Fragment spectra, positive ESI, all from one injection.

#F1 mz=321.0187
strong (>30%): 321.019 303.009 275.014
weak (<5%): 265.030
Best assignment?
Likely lorazepam, O=C1Nc2ccc(Cl)cc2C(c2ccccc2Cl)=NC1O (C15H10Cl2N2O2, [M+H]+). Likely class: Benzodiazepines. Eluted at 3.3 min.
Chance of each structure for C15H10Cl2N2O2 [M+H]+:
  lorazepam, O=C1Nc2ccc(Cl)cc2C(c2ccccc2Cl)=NC1O 0.74
  3,7-dichloro-4-hydroxy-5-phenyl-3H-1,4-benzodiazepin-2-one, O=C1N=c2ccc(Cl)cc2=C(c2ccccc2)N(O)C1Cl 0.08
  O=C1Cc2ccc(Cl)nc2C(c2ccccc2Cl)=NC1O 0.05
  O=C1C(O)N=C(c2ccccc2Cl)c2ccccc2N1Cl 0.03
  something else 0.10
Annotated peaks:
  321.019 C15H11Cl2N2O2+ (precursor)
  303.009 C15H9Cl2N2O+ (loss of H2O)
  275.014 C14H9Cl2N2+ (loss of CH2O2)
  265.030 C13H11Cl2N2+ (loss of C2O2)

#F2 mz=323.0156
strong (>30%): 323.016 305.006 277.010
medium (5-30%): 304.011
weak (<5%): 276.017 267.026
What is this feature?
Tentative composition C15H11Cl2N2O2+. What was isolated is the M+2 isotope of that ion. Eluted at 3.4 min.

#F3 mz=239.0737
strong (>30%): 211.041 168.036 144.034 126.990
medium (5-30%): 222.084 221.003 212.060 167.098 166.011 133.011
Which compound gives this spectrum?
Ion formula C10H9F2N4O+; adduct and structure open. A better scan would help confirm this. Some main peaks are unassigned, so the spectrum may be mixed. Eluted at 3.7 min.

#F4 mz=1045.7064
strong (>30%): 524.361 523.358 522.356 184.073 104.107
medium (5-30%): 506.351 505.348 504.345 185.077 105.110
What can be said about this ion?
Ion formula C52H105N2O14P2+; adduct and structure open. What was isolated is the M+2 isotope of that ion. Eluted at 7.8 min.

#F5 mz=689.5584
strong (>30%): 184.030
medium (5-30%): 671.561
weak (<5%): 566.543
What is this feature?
Tentative composition C38H78N2O6P+. Eluted at 16.9 min.

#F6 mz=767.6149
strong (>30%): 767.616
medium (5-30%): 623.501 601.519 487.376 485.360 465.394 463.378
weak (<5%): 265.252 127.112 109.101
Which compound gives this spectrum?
Tentative composition C47H84NaO6+. Eluted at 25.4 min.
Annotated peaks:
  767.616 C47H84NaO6+ (precursor)
  623.501 C39H68NaO4+ (loss of C8H16O2)
  601.519 C39H69O4+ (loss of C8H15NaO2)
  487.376 C29H52NaO4+
  485.360 C29H50NaO4+
  465.394 C29H53O4+
  463.378 C29H51O4+
  265.252 C18H33O+
  127.112 C8H15O+
  109.101 C8H13+

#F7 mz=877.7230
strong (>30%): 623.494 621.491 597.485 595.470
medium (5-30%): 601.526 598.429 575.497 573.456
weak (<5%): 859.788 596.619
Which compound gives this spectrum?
Tentative composition C55H98NaO6+. Likely class: Glycerolipids. Eluted at 27.2 min.
Annotated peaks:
  597.485 C37H66NaO4+

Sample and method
Sample origin: Homo sapiens
MS platform: LTQ Velos ETD
Sample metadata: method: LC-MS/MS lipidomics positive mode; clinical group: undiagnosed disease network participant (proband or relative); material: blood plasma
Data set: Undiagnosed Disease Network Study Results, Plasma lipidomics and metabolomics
